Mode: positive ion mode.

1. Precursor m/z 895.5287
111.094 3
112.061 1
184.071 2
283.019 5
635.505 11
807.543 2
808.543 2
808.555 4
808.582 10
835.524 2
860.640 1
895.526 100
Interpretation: Ion C46H81NaO13P+, likely [M+Na]+ of C46H81O13P; structure open. It comes off at 334 s.

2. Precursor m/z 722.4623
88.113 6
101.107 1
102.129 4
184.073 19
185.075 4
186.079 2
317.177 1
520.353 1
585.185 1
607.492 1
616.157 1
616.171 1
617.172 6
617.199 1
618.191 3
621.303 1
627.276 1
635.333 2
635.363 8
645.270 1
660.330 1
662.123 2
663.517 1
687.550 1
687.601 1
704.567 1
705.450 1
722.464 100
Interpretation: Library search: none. Formula: undetermined. Fragments with one fitting formula: 102.129 C6H16N+, 101.107 C5H13N2+, 88.113 C5H14N+. It comes off at 343 s.

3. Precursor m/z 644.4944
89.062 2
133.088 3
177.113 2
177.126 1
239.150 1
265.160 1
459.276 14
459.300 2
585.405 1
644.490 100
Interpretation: Tentative composition C32H70NO11+. The call may need more than this one scan. It comes off at 351 s.

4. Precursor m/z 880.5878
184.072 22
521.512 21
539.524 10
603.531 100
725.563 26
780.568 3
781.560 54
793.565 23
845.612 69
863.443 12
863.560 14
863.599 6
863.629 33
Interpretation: Tentative composition C45H87NO13P+. Class: Glycerophospholipids. A better scan would help confirm this. It comes off at 354 s.

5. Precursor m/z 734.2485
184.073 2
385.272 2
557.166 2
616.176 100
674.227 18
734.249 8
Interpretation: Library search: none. Formula candidates: C31H44NO19+ 0.14. Losses from the precursor: C2H4O2 to 674.227. It comes off at 369 s.

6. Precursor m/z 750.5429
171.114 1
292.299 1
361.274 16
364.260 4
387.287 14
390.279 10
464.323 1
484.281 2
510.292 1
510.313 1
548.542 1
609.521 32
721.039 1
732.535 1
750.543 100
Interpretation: Ion formula C43H77NO7P+; adduct and structure open. Class: Glycerophospholipids. It comes off at 404 s.

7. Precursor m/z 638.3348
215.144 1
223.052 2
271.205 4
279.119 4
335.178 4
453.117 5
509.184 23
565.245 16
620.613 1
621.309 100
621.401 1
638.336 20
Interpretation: Tentative composition C33H54NO7P2+. It comes off at 438 s.
Candidates for C33H50O7P2 [M+NH4]+, with the chance of each: CC(C)(C)c1ccc(OP2OCC3(CO2)COP(=O)(Oc2ccc(C(C)(C)C)cc2C(C)(C)C)OC3)c(C(C)(C)C)c1: 22% | other: 78%

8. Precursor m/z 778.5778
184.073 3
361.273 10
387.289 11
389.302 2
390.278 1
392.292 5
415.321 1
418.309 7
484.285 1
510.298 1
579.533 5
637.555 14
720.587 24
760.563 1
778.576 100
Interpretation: Ion formula C45H81NO7P+; adduct and structure open. Class: Glycerophospholipids. It comes off at 440 s.

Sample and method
Source: Homo sapiens
Method: positive mode
Material: postmortem serum
Clinical group: control (non-SIDS death)
Dataset: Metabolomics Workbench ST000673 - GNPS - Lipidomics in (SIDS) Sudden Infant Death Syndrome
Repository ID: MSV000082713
